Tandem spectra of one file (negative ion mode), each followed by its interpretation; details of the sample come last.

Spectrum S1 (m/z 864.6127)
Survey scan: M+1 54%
above 25% of base peak: m/z 91.977	303.234 [C20H31O2-]
5-25%: m/z 98.075	122.071	254.290	294.842	349.107	460.327	518.358 [C31H51O4P-•]	616.470 [C34H67NO6P-]	620.999	635.811	757.595 [C47H82O5P- (loss of C2H5NO4)]	804.592 [C47H83NO7P- (loss of C2H4O2)]	837.166
ID: Best ion formula, uncertain: C49H87NO9P-. Estimated probability 0.65. Retention 631 s. Collision energy 27.5.

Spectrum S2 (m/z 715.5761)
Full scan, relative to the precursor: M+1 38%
above 25% of base peak: m/z 78.959 [O3P-]	168.044 [C4H11NO4P-]	715.576 [C40H80N2O6P- precursor]
5-25%: m/z 91.974	315.311	607.501
below 5%: m/z 97.885
ID: Likely the lipid SM 35:1;O2 (C40H81N2O6P, [M-H]-). Estimated probability 0.89. Retention 630 s. Collision energy 27.5.

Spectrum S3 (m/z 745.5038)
above 25% of base peak: m/z 255.233 [C16H31O2-]	281.249 [C18H33O2-]	282.252
5-25%: m/z 256.237
below 5%: m/z 91.976	168.044	224.070	481.313
ID: Best ion formula, uncertain: C40H74O10P-. This spectrum alone may not be enough to confirm it. Estimated probability 0.61. The spectrum may be mixed. Retention 642 s. Collision energy 27.5.

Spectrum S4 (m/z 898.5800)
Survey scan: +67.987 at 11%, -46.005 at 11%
above 25% of base peak: m/z 91.974	112.987 [C2H2NaO4-]
5-25%: m/z 89.025 [C3H5O3-]	91.980	281.248
below 5%: m/z 311.661	349.271	546.604	790.325
ID: Best ion formula, uncertain: C46H86NNaO12P-. Another ion of the same compound would help confirm this. Estimated probability 0.82. Retention 645 s. Collision energy 27.5.

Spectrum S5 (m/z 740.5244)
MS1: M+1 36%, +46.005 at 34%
above 25% of base peak: m/z 91.975	205.891	215.091	277.218 [C18H29O2-]	283.264 [C18H35O2-]	305.249 [C20H33O2-]	521.235
5-25%: m/z 61.081	134.983	140.844
ID: Likely the lipid PE 36:3 (C41H76NO8P, [M-H]-). Estimated probability 0.72. Retention 621 s. Collision energy 27.5.

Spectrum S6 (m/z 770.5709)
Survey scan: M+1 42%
above 25% of base peak: m/z 281.249 [C18H33O2-]
below 5%: m/z 91.975	168.044	506.326
ID: C43H81NO8P-; most likely C43H82NO8P as [M-H]-. No structure assigned. Class: Glycerophospholipids. Estimated probability 0.97. Retention 641 s. Collision energy 27.5.
Ranked candidates for C43H82NO8P [M-H]-: PE-NMe2(18:1(11Z)/18:1(9Z)), CCCCCCC=CCCCCCCCCCC(=O)OCC(COP(=O)(O)OCCN(C)C)OC(=O)CCCCCCCC=CCCCCCCCC, p=0.11 | other, p=0.89

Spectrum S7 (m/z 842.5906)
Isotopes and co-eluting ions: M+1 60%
above 25% of base peak: m/z 91.977	269.249 [C17H33O2-]	305.249 [C20H33O2-]
5-25%: m/z 59.022	113.986	279.234 [C18H31O2-]	508.658	508.728	537.876	776.815
ID: Best ion formula, uncertain: C46H85NO10P-. Retention 634 s. Collision energy 27.5.

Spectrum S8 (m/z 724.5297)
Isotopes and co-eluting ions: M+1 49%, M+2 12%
above 25% of base peak: m/z 279.233 [C18H31O2-]	303.233 [C20H31O2-]
5-25%: m/z 91.973	259.243 [C19H31-]	281.248 [C18H33O2-]	438.297	444.288 [C23H43NO5P-]	462.296	607.557	643.921
below 5%: m/z 52.039	78.040	114.961	207.073	210.855	284.164 [C11H27NO5P-]	311.132	473.920
ID: C41H75NO7P-; most likely C41H76NO7P as [M-H]-. No structure assigned. This scan alone may not settle the call. Estimated probability 0.91. Retention 638 s. Collision energy 27.5.

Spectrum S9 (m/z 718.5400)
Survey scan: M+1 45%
above 25% of base peak: m/z 255.233 [C16H31O2-]
below 5%: m/z 168.044	227.203 [C14H27O2-]	283.264	480.311
ID: Likely the lipid PE 34:0 (C39H78NO8P, [M-H]-). Estimated probability 0.89. Retention 630 s. Collision energy 27.5.

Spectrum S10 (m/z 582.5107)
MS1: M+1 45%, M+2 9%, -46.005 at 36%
above 25% of base peak: m/z 91.977
5-25%: m/z 53.005	55.924	194.005	255.107	536.507 [C34H66NO3- (loss of CH2O2)]
ID: Best ion formula, uncertain: C35H68NO5-. Estimated probability 0.82. Retention 630 s. Collision energy 27.5.

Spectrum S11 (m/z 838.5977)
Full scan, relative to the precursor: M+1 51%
above 25% of base peak: m/z 303.233 [C20H31O2-]
5-25%: m/z 91.976	259.243 [C19H31-]	329.248 [C22H33O2-]	474.336 [C25H49NO5P-]	492.347 [C25H51NO6P-]	778.576 [C45H81NO7P- (loss of C2H4O2)]
ID: C47H85NO9P-; most likely C46H84NO7P as [M+HCOO]-. No structure assigned. Estimated probability 0.93. Retention 624 s. Collision energy 27.5.

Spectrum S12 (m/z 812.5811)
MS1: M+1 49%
above 25% of base peak: m/z 91.978	281.249 [C18H33O2-]	303.234 [C20H31O2-]	305.248 [C20H33O2-]
5-25%: m/z 59.897	74.065	91.972	132.902	250.038 [C11H8NO6-]	255.232	466.333 [C23H49NO6P-]
ID: Tentatively the lipid PC O-36:4 (C44H82NO7P, [M+HCOO]-). Estimated probability 0.52. Retention 634 s. Collision energy 27.5.

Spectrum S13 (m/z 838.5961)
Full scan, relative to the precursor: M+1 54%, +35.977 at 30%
above 25% of base peak: m/z 285.258 [C21H33-]	329.249 [C22H33O2-]	466.329 [C23H49NO6P-]
5-25%: m/z 91.973	91.979	146.010 [C4H4NO5-]	216.837	303.232 [C20H31O2-]	408.773	436.357 [C23H51NO4P-]	607.604 [C40H79O3-]	778.572
ID: Tentatively the lipid PC O-38:5 (C46H84NO7P, [M+HCOO]-). Estimated probability 0.55. Retention 649 s. Collision energy 27.5.

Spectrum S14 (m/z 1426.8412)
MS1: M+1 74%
above 25% of base peak: m/z 306.083 [C11H16NO9-]	1119.754	1426.841 [C69H124N3O27- precursor]
5-25%: m/z 101.026 [C4H5O3-]	108.006	218.068 [C8H12NO6-]	740.347	756.685	804.680	916.673	1200.051
ID: Best ion formula, uncertain: C69H124N3O27-. Estimated probability 0.59. Retention 638 s. Collision energy 27.5.

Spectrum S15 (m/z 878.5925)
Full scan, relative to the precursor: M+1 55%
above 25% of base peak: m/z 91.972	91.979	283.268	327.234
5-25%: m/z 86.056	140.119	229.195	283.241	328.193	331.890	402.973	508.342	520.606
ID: Best ion formula, uncertain: C49H85NO10P-. This scan alone may not settle the call. Retention 648 s. Collision energy 27.5.

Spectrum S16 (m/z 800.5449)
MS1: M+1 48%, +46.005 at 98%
above 25% of base peak: m/z 281.249 [C18H33O2-]
5-25%: m/z 91.972	91.978	145.054	173.914	185.885	582.776	585.702	613.006	758.564
ID: Best ion formula, uncertain: C43H79NO10P-. This scan alone may not settle the call. Estimated probability 0.69. Retention 624 s. Collision energy 27.5.
Ranked candidates for C43H80NO10P [M-H]-: CCCCCCCCC=CCCCCCCCC(=O)OCC(COP(=O)(O)OCC(N)C(=O)OC)OC(=O)CCCCCCCC=CCCCCCCCC, p=0.10 | other, p=0.90

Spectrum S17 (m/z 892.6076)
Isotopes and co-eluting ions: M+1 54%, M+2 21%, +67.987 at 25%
above 25% of base peak: m/z 91.975	283.268	327.233
5-25%: m/z 77.945	85.920	90.867	117.011	199.147	219.900	224.071 [C7H15NO5P-]	229.199	283.239	333.755	355.134	363.942	442.092	527.971	818.583	837.654
ID: Likely the lipid PC 40:6 (C48H84NO8P, [M+CH3COO]-). Estimated probability 0.86. Retention 624 s. Collision energy 27.5.

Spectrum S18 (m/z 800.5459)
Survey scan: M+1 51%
above 25% of base peak: m/z 279.233 [C18H31O2-]	283.264 [C18H35O2-]
5-25%: m/z 91.976
below 5%: m/z 538.315	800.550 [C43H79NO10P- precursor]
ID: Likely the lipid PS 37:2 (C43H80NO10P, [M-H]-). Estimated probability 0.81. Retention 648 s. Collision energy 27.5.

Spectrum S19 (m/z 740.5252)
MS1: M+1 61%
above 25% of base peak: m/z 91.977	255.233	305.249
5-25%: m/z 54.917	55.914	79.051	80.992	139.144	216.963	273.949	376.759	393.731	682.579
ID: Best ion formula, uncertain: C41H75NO8P-. Much of the strong signal is not assigned to this ion. Retention 645 s. Collision energy 27.5.

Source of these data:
Mass spectrometer: Thermo Q Exactive Orbitrap
Run type: pooled QC
This injection: material: Blood (plasma); chromatography: Reversed phase; Thermo Acclaim C30 (150 x 2.1mm,3um)
Study: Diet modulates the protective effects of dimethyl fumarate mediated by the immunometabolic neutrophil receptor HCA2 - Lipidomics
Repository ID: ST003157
